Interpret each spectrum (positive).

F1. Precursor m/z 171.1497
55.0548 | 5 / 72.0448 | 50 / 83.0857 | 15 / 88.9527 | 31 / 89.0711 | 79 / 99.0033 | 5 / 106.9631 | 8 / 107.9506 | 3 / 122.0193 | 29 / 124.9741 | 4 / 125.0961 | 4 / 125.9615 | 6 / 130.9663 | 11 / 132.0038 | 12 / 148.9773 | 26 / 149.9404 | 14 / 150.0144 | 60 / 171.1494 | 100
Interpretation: Ion formula C9H19N2O+; adduct and structure open. A better scan would help confirm this. RT = 4.4 min

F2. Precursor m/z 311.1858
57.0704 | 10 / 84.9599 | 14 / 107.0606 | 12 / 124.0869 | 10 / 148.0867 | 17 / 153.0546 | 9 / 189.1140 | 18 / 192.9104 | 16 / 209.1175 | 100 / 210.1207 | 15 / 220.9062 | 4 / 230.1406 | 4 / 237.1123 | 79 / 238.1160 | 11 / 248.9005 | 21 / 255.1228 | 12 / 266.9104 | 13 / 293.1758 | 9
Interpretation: Tentative composition C17H27O5+. RT = 4.5 min.
Annotated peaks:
  m/z 57.0704 C4H9+
  m/z 153.0546 C8H9O3+
  m/z 189.1140 C9H17O4+
  m/z 209.1175 C12H17O3+
  m/z 237.1123 C13H17O4+
  m/z 255.1228 C13H19O5+
  m/z 293.1758 C17H25O4+

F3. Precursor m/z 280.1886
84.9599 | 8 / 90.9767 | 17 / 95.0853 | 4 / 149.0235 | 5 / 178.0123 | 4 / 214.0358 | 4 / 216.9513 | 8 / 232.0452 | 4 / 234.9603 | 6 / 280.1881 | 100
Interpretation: Likely inorganic or metal-containing ion. A better scan would help confirm this. RT = 4.5 min

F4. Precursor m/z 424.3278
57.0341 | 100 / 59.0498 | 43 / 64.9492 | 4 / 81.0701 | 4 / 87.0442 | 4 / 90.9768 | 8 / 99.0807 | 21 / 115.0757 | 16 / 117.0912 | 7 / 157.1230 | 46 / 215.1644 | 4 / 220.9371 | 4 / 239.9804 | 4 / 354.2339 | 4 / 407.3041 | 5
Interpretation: Tentatively C=CCOCC(C)OCC(C)OCC(C)OCC(C)OCC(C)OCC(C)O (C21H42O7, [M+NH4]+). Likely class: Organooxygen compounds. RT = 4.5 min.
Structure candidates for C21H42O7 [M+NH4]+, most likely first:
  C=CCOCC(C)OCC(C)OCC(C)OCC(C)OCC(C)OCC(C)O (0.60)
  C=CCOC(C)COC(C)COC(C)COC(C)COC(C)COC(C)CO (in silico) (0.03)
  other (0.37)
Annotated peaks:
  m/z 57.0341 C3H5O+
  m/z 59.0498 C3H7O+
  m/z 81.0701 C6H9+
  m/z 87.0442 C4H7O2+
  m/z 99.0807 C6H11O+
  m/z 115.0757 C6H11O2+
  m/z 117.0912 C6H13O2+
  m/z 157.1230 C9H17O2+
  m/z 215.1644 C12H23O3+
  m/z 407.3041 C21H43O7+

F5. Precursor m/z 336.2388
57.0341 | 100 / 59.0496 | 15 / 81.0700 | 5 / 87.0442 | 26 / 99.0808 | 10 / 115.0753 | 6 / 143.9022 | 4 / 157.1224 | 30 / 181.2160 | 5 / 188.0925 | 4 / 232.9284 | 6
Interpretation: C16H34NO6+; most likely C16H30O6 as [M+NH4]+. No structure assigned. RT = 4.5 min.
Annotated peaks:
  m/z 57.0341 C3H5O+
  m/z 59.0496 C3H7O+
  m/z 81.0700 C6H9+
  m/z 87.0442 C4H7O2+
  m/z 99.0808 C6H11O+
  m/z 115.0753 C6H11O2+
  m/z 157.1224 C9H17O2+

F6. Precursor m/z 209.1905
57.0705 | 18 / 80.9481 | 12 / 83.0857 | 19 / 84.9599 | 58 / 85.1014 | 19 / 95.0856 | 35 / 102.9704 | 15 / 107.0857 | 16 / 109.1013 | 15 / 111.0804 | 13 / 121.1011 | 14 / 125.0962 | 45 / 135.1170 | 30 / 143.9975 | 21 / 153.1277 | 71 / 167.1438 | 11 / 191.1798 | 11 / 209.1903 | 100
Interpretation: Ion formula C14H25O+; adduct and structure open. RT = 4.6 min.
Structure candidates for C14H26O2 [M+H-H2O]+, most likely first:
  2,4,7,9-Tetramethyl-5-decyne-4,7-diol, CC(C)CC(C)(O)C#CC(C)(O)CC(C)C (0.30)
  other (0.70)
Annotated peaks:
  m/z 57.0705 C4H9+
  m/z 83.0857 C6H11+
  m/z 85.1014 C6H13+
  m/z 95.0856 C7H11+
  m/z 107.0857 C8H11+
  m/z 109.1013 C8H13+
  m/z 111.0804 C7H11O+
  m/z 121.1011 C9H13+
  m/z 125.0962 C8H13O+
  m/z 135.1170 C10H15+
  m/z 153.1277 C10H17O+
  m/z 167.1438 C11H19O+
  m/z 191.1798 C14H23+
  m/z 209.1903 C14H25O+ precursor

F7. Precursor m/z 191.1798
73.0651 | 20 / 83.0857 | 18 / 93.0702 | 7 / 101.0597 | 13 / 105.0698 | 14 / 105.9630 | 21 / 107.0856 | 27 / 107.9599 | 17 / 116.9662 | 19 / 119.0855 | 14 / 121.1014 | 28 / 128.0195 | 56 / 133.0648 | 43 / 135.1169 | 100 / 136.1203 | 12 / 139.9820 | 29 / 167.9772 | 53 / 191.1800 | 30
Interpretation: Tentative composition C14H23+. Much of the strong signal is not assigned to this ion. RT = 4.6 min

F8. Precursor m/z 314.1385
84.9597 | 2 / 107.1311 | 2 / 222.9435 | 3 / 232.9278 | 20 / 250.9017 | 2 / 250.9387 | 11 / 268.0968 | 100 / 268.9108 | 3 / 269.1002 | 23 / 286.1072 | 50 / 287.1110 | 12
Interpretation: [M+H]+ of C18H19NO4, probably Coumarin 314, CCOC(=O)c1cc2cc3c4c(c2oc1=O)CCCN4CCC3. A better scan would help confirm this. RT = 4.6 min.
Structure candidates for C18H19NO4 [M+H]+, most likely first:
  Coumarin 314, CCOC(=O)c1cc2cc3c4c(c2oc1=O)CCCN4CCC3 (0.84)
  other (0.16)
Annotated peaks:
  m/z 268.0968 C16H14NO3+
  m/z 286.1072 C16H16NO4+

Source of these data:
Mass spectrometer: Q Exactive
Run type: blank
Method: C18 RP UHPLC, positive LC-MS/MS, Q Exactive
Project: Kulomo-related molecule 94NPD1
Accession: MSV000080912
